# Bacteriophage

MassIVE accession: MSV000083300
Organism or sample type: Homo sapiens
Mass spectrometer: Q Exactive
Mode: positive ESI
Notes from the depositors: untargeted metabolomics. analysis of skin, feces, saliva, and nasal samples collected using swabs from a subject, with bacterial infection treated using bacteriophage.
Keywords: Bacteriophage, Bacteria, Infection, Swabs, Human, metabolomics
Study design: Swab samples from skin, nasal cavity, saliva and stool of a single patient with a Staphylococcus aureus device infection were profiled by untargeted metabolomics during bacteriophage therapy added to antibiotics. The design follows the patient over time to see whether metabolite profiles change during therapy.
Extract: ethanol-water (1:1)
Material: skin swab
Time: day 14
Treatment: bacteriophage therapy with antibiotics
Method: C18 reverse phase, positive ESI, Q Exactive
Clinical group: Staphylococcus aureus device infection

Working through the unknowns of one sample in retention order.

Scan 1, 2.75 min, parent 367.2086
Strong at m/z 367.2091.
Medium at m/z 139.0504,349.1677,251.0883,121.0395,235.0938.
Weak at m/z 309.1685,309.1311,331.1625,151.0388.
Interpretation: Best ion formula, uncertain: C18H32NaO6+. A better scan would help confirm this.

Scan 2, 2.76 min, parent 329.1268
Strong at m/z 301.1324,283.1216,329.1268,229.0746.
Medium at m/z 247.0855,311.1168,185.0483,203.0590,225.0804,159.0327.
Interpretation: Reads as metal adduct ion. Estimated probability 0.79.

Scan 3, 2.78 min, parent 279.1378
Strong at m/z 279.1382 [C19H19O2+ (precursor)],237.0911 [C16H13O2+ (loss of C3H6)],131.0491 [C9H7O+],211.0757 [C14H11O2+ (loss of C5H8)],132.0572 [C9H8O+•],225.0912 [C15H13O2+ (loss of C4H6)],107.0492 [C7H7O+],199.0751 [C13H11O2+ (loss of C6H8)].
Medium at m/z 133.0647 [C9H9O+],117.0700 [C9H9+].
Interpretation: Likely formula C19H18O2 ([M+H]+, ion C19H19O2+). Estimated probability 0.79.
Structure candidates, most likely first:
- 26% Oc1ccc2cc1Oc1ccc(cc1)CCC=CC=CC2 as [M+H]+
- 4% Oc1ccc2cc1Oc1ccc(cc1)CCC=CC(O)CC2 as [M+H-H2O]+
- 70% something else

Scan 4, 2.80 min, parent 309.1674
Strong at m/z 309.1681 [C15H26NaO5+ (precursor)],139.0503,71.0859 [C5H11+].
Medium at m/z 99.0806 [C6H11O+],291.1316.
Weak at m/z 99.0441 [C5H7O2+],81.0700 [C6H9+],125.0961 [C8H13O+],107.0854 [C8H11+],121.0396.
Interpretation: Best ion formula, uncertain: C15H26NaO5+. Another ion of the same compound would help confirm this. Estimated probability 0.60.

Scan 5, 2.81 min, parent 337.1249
Strong at m/z 191.0559 [C8H15OS2+],143.0526 [C7H11OS+],115.0576 [C6H11S+],95.0492 [C6H7O+],61.0111 [C2H5S+].
Medium at m/z 101.0420 [C5H9S+],67.0546 [C5H7+].
Weak at m/z 74.9902 [C2H3OS+].
Interpretation: Likely formula C13H24N2O4S2 ([M+H]+, ion C13H25N2O4S2+). Class: Carboxylic acids and derivatives. Another ion of the same compound would help confirm this. Estimated probability 0.77.

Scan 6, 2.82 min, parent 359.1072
Strong at m/z 359.1073 [C13H24N2NaO4S2+ (precursor)],169.0584 [C5H10N2NaO3+],151.0480 [C5H8N2NaO2+].
Medium at m/z 152.0319 [C5H7NNaO3+],342.0805 [C13H21NNaO4S2+ (loss of NH3)],123.0531 [C4H8N2NaO+].
Weak at m/z 143.0529 [C7H11OS+],203.0528,314.0850 [C12H21NNaO3S2+ (loss of CH3NO)],191.0561 [C8H15OS2+].
Interpretation: Likely formula C13H24N2O4S2 ([M+Na]+, ion C13H24N2NaO4S2+). Class: Carboxylic acids and derivatives. Estimated probability 0.82.

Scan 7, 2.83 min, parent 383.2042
Strong at m/z 383.2032 [C18H32NaO7+ (precursor)],105.0700 [C8H9+].
Medium at m/z 365.1950.
Weak at m/z 323.1821 [C16H28NaO5+ (loss of C2H4O2)],123.0416 [C5H8NaO2+],211.0938 [C9H16NaO4+],267.1193,251.1253 [C12H20NaO4+],91.9044,325.1615 [C15H26NaO6+ (loss of C3H6O)].
Interpretation: Best ion formula, uncertain: C18H32NaO7+. Estimated probability 0.54.

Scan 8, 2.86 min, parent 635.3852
Strong at m/z 89.0598 [C4H9O2+ (piece *CCOCCO)],133.0860 [C6H13O3+ (piece *CCOCCOCCO)].
Medium at m/z 177.1123 [C8H17O4+ (piece *CCOCCOCCOCCO)],87.0442 [C4H7O2+].
Interpretation: Likely HO-PEG14-OH, OCCOCCOCCOCCOCCOCCOCCOCCOCCOCCOCCOCCOCCOCCO (C28H58O15, [M+H]+). Class: Organooxygen compounds. Estimated probability 0.82.
Structure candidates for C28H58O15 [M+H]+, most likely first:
- 82% HO-PEG14-OH, OCCOCCOCCOCCOCCOCCOCCOCCOCCOCCOCCOCCOCCOCCO
- 18% something else

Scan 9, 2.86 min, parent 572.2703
Strong at m/z 167.0704 [C9H11O3+],193.0860 [C11H13O3+].
Medium at m/z 163.0755 [C10H11O2+],405.1911 [C22H29O7+],181.0859 [C10H13O3+],355.1541,387.1805,161.0597 [C10H9O2+].
Weak at m/z 237.1122 [C13H17O4+],179.0702 [C10H11O3+].
Interpretation: [M+NH4]+ of C27H38O12; a weak lead is Ssioriside, COc1cc(CC(CO)C(COC2OCC(O)C(O)C2O)Cc2cc(OC)c(O)c(OC)c2)cc(OC)c1O or something close to it. Class: Lignan glycosides. Estimated probability 0.69.
Structure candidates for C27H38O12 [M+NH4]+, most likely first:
- 69% Ssioriside, COc1cc(CC(CO)C(COC2OCC(O)C(O)C2O)Cc2cc(OC)c(O)c(OC)c2)cc(OC)c1O
- 31% something else

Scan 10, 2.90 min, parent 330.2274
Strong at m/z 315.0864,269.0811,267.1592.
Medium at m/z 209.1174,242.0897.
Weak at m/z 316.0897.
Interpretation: Composition C17H32NO5+; not identified further. A better scan would help confirm this. Much of the strong signal is not assigned to this ion.

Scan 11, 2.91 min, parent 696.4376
Strong at m/z 89.0598 [C4H9O2+ (piece *CCOCCO)],133.0859 [C6H13O3+ (piece *CCOCCOCCO)].
Medium at m/z 87.0442 [C4H7O2+],177.1121 [C8H17O4+ (piece *CCOCCOCCOCCO)],550.1624,131.0704 [C6H11O3+].
Interpretation: Likely HO-PEG15-OH, OCCOCCOCCOCCOCCOCCOCCOCCOCCOCCOCCOCCOCCOCCOCCO (C30H62O16, [M+NH4]+). Class: Organooxygen compounds. Estimated probability 0.89.
Structure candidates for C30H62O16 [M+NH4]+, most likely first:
- 89% HO-PEG15-OH, OCCOCCOCCOCCOCCOCCOCCOCCOCCOCCOCCOCCOCCOCCOCCO
- 11% something else

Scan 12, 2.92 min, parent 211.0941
Strong at m/z 211.0943 [C9H16NaO4+ (precursor)].
Medium at m/z 167.0704,109.1012 [C8H13+],57.0340 [C3H5O+],135.1168,95.0856 [C7H11+].
Weak at m/z 107.0854 [C8H11+],133.1014,99.0441 [C5H7O2+],175.1478.
Interpretation: Likely formula C9H16O4 ([M+Na]+, ion C9H16NaO4+). Estimated probability 0.81.
Structure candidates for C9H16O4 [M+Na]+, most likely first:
- 11% Azelaic acid, O=C(O)CCCCCCCC(=O)O
- 4% 4,6-dihydroxy-3,5,7-trimethyloxepan-2-one, CC1OC(=O)C(C)C(O)C(C)C1O
- 85% something else

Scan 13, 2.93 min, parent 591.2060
Strong at m/z 89.0598 [C4H9O2+],591.2040 [C27H36NaO13+ (precursor)],133.0860 [C6H13O3+],190.0237 [C8H7NaO4+•].
Medium at m/z 87.0441 [C4H7O2+],177.1126 [C8H17O4+],335.0732 [C14H16NaO8+],131.0705 [C6H11O3+],91.9019.
Weak at m/z 323.0455.
Interpretation: [M+Na]+ of C27H36O13; a weak lead is COc1cc(C(=O)OCC2OC(OCC(CO)Oc3ccc(CCCO)cc3OC)C(O)C(O)C2O)ccc1O or something close to it. Estimated probability 0.54.
Structure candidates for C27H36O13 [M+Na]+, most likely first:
- 54% COc1cc(C(=O)OCC2OC(OCC(CO)Oc3ccc(CCCO)cc3OC)C(O)C(O)C2O)ccc1O
- 46% something else

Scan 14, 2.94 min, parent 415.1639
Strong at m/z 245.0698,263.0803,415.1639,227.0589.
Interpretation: Unassigned.

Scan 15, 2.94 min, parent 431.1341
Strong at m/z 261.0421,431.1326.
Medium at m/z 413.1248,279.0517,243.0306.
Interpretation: Mass differences fit H2O to 413.1248.

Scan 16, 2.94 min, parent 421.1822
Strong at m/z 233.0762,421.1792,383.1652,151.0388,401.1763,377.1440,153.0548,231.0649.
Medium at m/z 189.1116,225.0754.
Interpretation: Mass differences fit HF to 401.1763. Low-mass fragments fit 153.0548 C8H9O3+.

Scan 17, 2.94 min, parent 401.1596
Strong at m/z 167.0704 [C9H11O3+],383.1620,217.0860 [C13H13O3+],330.1097 [C18H18O6+•],107.0491 [C7H7O+],315.0861 [C17H15O6+ (loss of C5H10O)],247.0969 [C14H15O4+].
Medium at m/z 351.1223 [C21H19O5+ (loss of CH6O2)],159.0802 [C11H11O+],337.1587.
Interpretation: Likely syringaresinol, COc1cc(C2OCC3C(c4cc(OC)c(O)c(OC)c4)OCC23)cc(OC)c1O (C22H26O8, [M+H-H2O]+). Estimated probability 0.84.
Structure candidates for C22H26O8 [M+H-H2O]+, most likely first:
- 84% syringaresinol, COc1cc(C2OCC3C(c4cc(OC)c(O)c(OC)c4)OCC23)cc(OC)c1O
- 16% something else

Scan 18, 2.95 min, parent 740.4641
Strong at m/z 89.0598 [C4H9O2+ (piece *CCOCCO)],133.0859 [C6H13O3+ (piece *CCOCCOCCO)].
Medium at m/z 87.0442 [C4H7O2+],177.1122 [C8H17O4+ (piece *CCOCCOCCOCCO)],131.0703 [C6H11O3+].
Interpretation: Likely HO-PEG16-OH, OCCOCCOCCOCCOCCOCCOCCOCCOCCOCCOCCOCCOCCOCCOCCOCCO (C32H66O17, [M+NH4]+). Class: Organooxygen compounds. Estimated probability 0.84.
Structure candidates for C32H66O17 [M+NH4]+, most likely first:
- 84% HO-PEG16-OH, OCCOCCOCCOCCOCCOCCOCCOCCOCCOCCOCCOCCOCCOCCOCCOCCO
- 16% something else

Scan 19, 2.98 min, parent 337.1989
Strong at m/z 337.1989 [C17H30NaO5+ (precursor)].
Medium at m/z 319.1890 [C17H28NaO4+ (loss of H2O)].
Weak at m/z 319.1529,125.0962 [C8H13O+],99.0442 [C5H7O2+],111.0808 [C7H11O+],123.0423 [C5H8NaO2+],273.1491,81.0701 [C6H9+],95.0491 [C6H7O+].
Interpretation: Best ion formula, uncertain: C17H30NaO5+. A better scan would help confirm this. Estimated probability 0.73.

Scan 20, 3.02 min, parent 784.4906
Strong at m/z 89.0598 [C4H9O2+ (piece *CCOCCO)],133.0861 [C6H13O3+ (piece *CCOCCOCCO)].
Medium at m/z 87.0440 [C4H7O2+],177.1122 [C8H17O4+ (piece *CCOCCOCCOCCO)],131.0703 [C6H11O3+],81.0338 [C5H5O+],83.0494 [C5H7O+].
Weak at m/z 503.4709,725.4245,349.1912.
Interpretation: Likely HO-PEG17-OH, OCCOCCOCCOCCOCCOCCOCCOCCOCCOCCOCCOCCOCCOCCOCCOCCOCCO (C34H70O18, [M+NH4]+). Class: Organooxygen compounds. Estimated probability 0.86.
Structure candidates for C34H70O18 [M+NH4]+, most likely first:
- 86% HO-PEG17-OH, OCCOCCOCCOCCOCCOCCOCCOCCOCCOCCOCCOCCOCCOCCOCCOCCOCCO
- 14% something else

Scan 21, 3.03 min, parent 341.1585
Strong at m/z 169.0496 [C8H9O4+],170.0574 [C8H10O4+•],341.1571 [C17H25O7+ (precursor)].
Medium at m/z 141.0545 [C7H9O3+],167.0700 [C9H11O3+],153.0549 [C8H9O3+].
Weak at m/z 245.1179 [C15H17O3+ (loss of C2H8O4)].
Interpretation: Best ion formula, uncertain: C17H25O7+. Another ion of the same compound would help confirm this. Estimated probability 0.60.

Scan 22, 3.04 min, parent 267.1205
Strong at m/z 181.1223 [C11H17O2+ (loss of CH3NaO3)],267.1215 [C12H20NaO5+ (precursor)],249.1846,85.0650 [C5H9O+],97.0649 [C6H9O+],127.1119 [C8H15O+].
Medium at m/z 163.1117 [C11H15O+],249.1476,71.0495 [C4H7O+],197.0120.
Interpretation: Likely formula C12H20O5 ([M+Na]+, ion C12H20NaO5+). A better scan would help confirm this. Estimated probability 0.81.

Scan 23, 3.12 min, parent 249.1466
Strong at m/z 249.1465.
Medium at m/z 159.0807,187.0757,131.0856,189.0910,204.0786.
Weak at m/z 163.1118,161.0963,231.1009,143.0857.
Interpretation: Low-mass fragments fit 163.1118 C11H15O+, 131.0856 C10H11+.

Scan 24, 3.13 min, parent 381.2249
Strong at m/z 381.2256 [C19H34NaO6+ (precursor)].
Medium at m/z 307.1522 [C15H24NaO5+ (loss of C4H10O)],278.2090,323.2657.
Weak at m/z 363.1775,123.0420 [C5H8NaO2+],179.0687 [C8H12NaO3+],126.0527,363.2162,151.0387 [C8H7O3+].
Interpretation: Best ion formula, uncertain: C19H34NaO6+. Estimated probability 0.77.

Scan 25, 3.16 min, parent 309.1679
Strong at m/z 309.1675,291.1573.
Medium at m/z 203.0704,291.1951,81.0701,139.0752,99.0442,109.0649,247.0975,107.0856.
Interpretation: Mass differences fit H2O to 291.1573. Low-mass fragments fit 109.0649 C7H9O+, 107.0856 C8H11+, 99.0442 C5H7O2+, 81.0701 C6H9+.

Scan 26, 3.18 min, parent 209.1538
Strong at m/z 149.0598,151.1119 [C10H15O+ (loss of C3H6O)],209.1537 [C13H21O2+ (precursor)],123.0805 [C8H11O+ (loss of C5H10O)],121.0648 [C8H9O+ (loss of C5H12O)],177.0547,71.0495 [C4H7O+],133.1012 [C10H13+ (loss of C3H8O2)],106.0414 [C7H6O+•],99.0442 [C5H7O2+].
Interpretation: Composition C13H21O2+; not identified further. Estimated probability 1.00.

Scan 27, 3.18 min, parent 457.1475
Strong at m/z 232.0708 [C11H13NaO4+•],457.1485 [C22H26NaO9+ (precursor)].
Medium at m/z 230.0553 [C11H11NaO4+•],89.0600 [C4H9O2+],151.0753 [C9H11O2+],219.0625 [C10H12NaO4+],97.0652 [C6H9O+],113.0959 [C7H13O+],123.0447 [C7H7O2+],248.2956.
Interpretation: Best ion formula, uncertain: C22H26NaO9+. Estimated probability 0.68.

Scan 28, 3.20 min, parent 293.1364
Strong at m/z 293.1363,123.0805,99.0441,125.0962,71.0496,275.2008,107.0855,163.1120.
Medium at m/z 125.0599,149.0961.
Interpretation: Low-mass fragments fit 163.1120 C11H15O+, 149.0961 C10H13O+, 125.0962 C8H13O+, 125.0599 C7H9O2+, 123.0805 C8H11O+, 107.0855 C8H11+, 99.0441 C5H7O2+, 71.0496 C4H7O+.

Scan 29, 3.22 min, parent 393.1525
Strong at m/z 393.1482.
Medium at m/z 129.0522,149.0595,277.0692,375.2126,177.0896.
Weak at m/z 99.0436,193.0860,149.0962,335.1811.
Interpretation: Low-mass fragments fit 149.0962 C10H13O+.

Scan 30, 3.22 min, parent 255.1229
Strong at m/z 169.0860 [C9H13O3+ (loss of C4H6O2)],141.0910 [C8H13O2+].
Medium at m/z 209.1537,149.0599 [C9H9O2+],123.0803 [C8H11O+],151.0755 [C9H11O2+],95.0856 [C7H11+],69.0338 [C4H5O+].
Interpretation: Likely formula C13H18O5 ([M+H]+, ion C13H19O5+). Estimated probability 0.86.
